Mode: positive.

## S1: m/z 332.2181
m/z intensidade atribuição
215.1395 5 C10H19N2O3+
201.1235 19 C9H17N2O3+
187.1440 28 C9H19N2O2+
173.1285 100 C8H17N2O2+
129.1021 8 C6H13N2O+
128.1070 4 C7H14NO+
101.0710 16 C4H9N2O+
86.0966 13 C5H12N+
84.0445 3
74.0603 11 C3H8NO+
72.0810 16 C4H10N+
70.0654 3
What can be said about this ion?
Likely formula C15H29N3O5 ([M+H]+, ion C15H30N3O5+). tR 2.1 min.
Candidates for C15H29N3O5 [M+H]+, with the chance of each: Thr-Val-Leu, CC(C)CC(NC(=O)C(NC(=O)C(N)C(C)O)C(C)C)C(=O)O (0.20); Thr-Val-Ile, CCC(C)C(NC(=O)C(NC(=O)C(N)C(C)O)C(C)C)C(=O)O (0.14); not listed (0.66)

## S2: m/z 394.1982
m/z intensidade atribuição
281.1120 17
261.1598 9 C15H21N2O2+
233.1645 36 C14H21N2O+
120.0807 100 C8H10N+
86.0965 92 C5H12N+
70.0654 4
What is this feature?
Tentatively Ile-Phe-Asp, CCC(C)C(N)C(=O)NC(Cc1ccccc1)C(=O)NC(CC(=O)O)C(=O)O or a related isomer (C19H27N3O6, [M+H]+). tR 2.2 min.
Candidates for C19H27N3O6 [M+H]+, with the chance of each: Ile-Phe-Asp, CCC(C)C(N)C(=O)NC(Cc1ccccc1)C(=O)NC(CC(=O)O)C(=O)O (0.52); Leu-Phe-Asp, CC(C)CC(N)C(=O)NC(Cc1ccccc1)C(=O)NC(CC(=O)O)C(=O)O (0.09); not listed (0.39)

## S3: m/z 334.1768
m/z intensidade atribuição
237.1230 7 C12H17N2O3+ loss of C5H7NO
221.0936 3
217.1333 7 C13H17N2O+
205.0977 3
188.0701 7 C11H10NO2+
187.1075 18 C8H15N2O3+
185.1279 4
169.0973 25 C8H13N2O2+
166.0862 6 C9H12NO2+
157.1336 10 C8H17N2O+
150.0585 5
141.1020 32 C7H13N2O+
130.0649 6 C9H8N+
120.0807 12 C8H10N+
86.0964 21 C5H12N+
70.0654 100 C4H8N+
Which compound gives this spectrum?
Best ion formula, uncertain: C17H24N3O4+. tR 2.2 min.

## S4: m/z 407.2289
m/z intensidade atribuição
407.2234 5
351.6507 3
277.2542 3
261.1598 7 C15H21N2O2+
260.1602 11 C11H22N3O4+
233.1648 32 C14H21N2O+
147.0763 100 C5H11N2O3+
130.0498 57 C5H8NO3+
120.0807 76 C8H10N+
101.0712 7 C4H9N2O+
86.0965 50 C5H12N+
84.0445 12 C4H6NO+
70.0655 9 C4H8N+
What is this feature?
Tentatively Phe-Leu-Gln, CC(C)CC(NC(=O)C(N)Cc1ccccc1)C(=O)NC(CCC(N)=O)C(=O)O or a related isomer (C20H30N4O5, [M+H]+). Likely class: Polypeptides. tR 2.1 min.
Candidates for C20H30N4O5 [M+H]+, with the chance of each: Phe-Leu-Gln, CC(C)CC(NC(=O)C(N)Cc1ccccc1)C(=O)NC(CCC(N)=O)C(=O)O (0.41); Phe-Ile-Gln, CCC(C)C(NC(=O)C(N)Cc1ccccc1)C(=O)NC(CCC(N)=O)C(=O)O (0.08); not listed (0.51)

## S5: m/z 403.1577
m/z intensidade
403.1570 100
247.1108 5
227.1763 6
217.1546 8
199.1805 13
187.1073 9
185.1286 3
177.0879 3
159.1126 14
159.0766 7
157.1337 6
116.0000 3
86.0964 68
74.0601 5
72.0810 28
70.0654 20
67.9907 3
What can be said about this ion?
Small ions: 159.1126 C7H15N2O2+, 159.0766 C6H11N2O3+, 157.1337 C8H17N2O+, 86.0964 C5H12N+, 74.0601 C3H8NO+, 72.0810 C4H10N+, 70.0654 C4H8N+. Commonly read as 86.0964 (leucine or isoleucine immonium), 70.0654 (proline immonium), though other structures fit. tR 2.2 min.

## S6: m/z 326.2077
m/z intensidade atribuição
326.2047 3 C16H28N3O4+ precursor
229.1540 6 C11H21N2O3+ loss of C5H7NO
211.1439 40 C11H19N2O2+
183.1491 80 C10H19N2O+
116.0705 29 C5H10NO2+
86.0965 7 C5H12N+
70.0654 100 C4H8N+
Annotation?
Tentatively Pro-Ile-Pro, CCC(C)C(NC(=O)C1CCCN1)C(=O)N1CCCC1C(=O)O or a related isomer (C16H27N3O4, [M+H]+). tR 2.2 min.
Candidates for C16H27N3O4 [M+H]+, with the chance of each: Pro-Ile-Pro, CCC(C)C(NC(=O)C1CCCN1)C(=O)N1CCCC1C(=O)O (0.39); Pro-Leu-Pro, CC(C)CC(NC(=O)C1CCCN1)C(=O)N1CCCC1C(=O)O (0.07); Ile-Pro-Pro, CCC(C)C(N)C(=O)N1CCCC1C(=O)N1CCCC1C(=O)O (0.04); not listed (0.50)

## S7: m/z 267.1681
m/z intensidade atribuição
267.1666 100 C12H24N2NaO3+ precursor
182.1166 7 C10H16NO2+ loss of C2H8NNaO
154.0837 35 C6H13NNaO2+
127.0427 2
124.0754 5 C7H10NO+
86.0963 2 C5H12N+
86.0600 5 C4H8NO+
74.0600 2 C3H8NO+
72.0808 3 C4H10N+
Annotation?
Best ion formula, uncertain: C12H24N2NaO3+. Another ion of the same compound would help confirm this. tR 2.1 min.

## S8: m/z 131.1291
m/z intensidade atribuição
131.1291 13 C5H15N4+ precursor
125.9609 11
122.0192 3
114.1025 30 C5H12N3+ loss of NH3
113.9637 6
107.9503 11
97.0759 5
90.9477 7
89.9398 5
86.0965 12
85.0840 5
72.9373 12
72.0810 100 C4H10N+ loss of CH5N3
71.9296 9
60.0561 32
What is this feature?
Best ion formula, uncertain: C5H15N4+. This spectrum alone may not be enough to confirm it. tR 2.1 min.
Candidates for C5H14N4 [M+H]+, with the chance of each: Agmatine, N=C(N)NCCCCN (0.48); not listed (0.52)

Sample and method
Source given for the study: environmental samples
Acquired on: Q Exactive
Preparation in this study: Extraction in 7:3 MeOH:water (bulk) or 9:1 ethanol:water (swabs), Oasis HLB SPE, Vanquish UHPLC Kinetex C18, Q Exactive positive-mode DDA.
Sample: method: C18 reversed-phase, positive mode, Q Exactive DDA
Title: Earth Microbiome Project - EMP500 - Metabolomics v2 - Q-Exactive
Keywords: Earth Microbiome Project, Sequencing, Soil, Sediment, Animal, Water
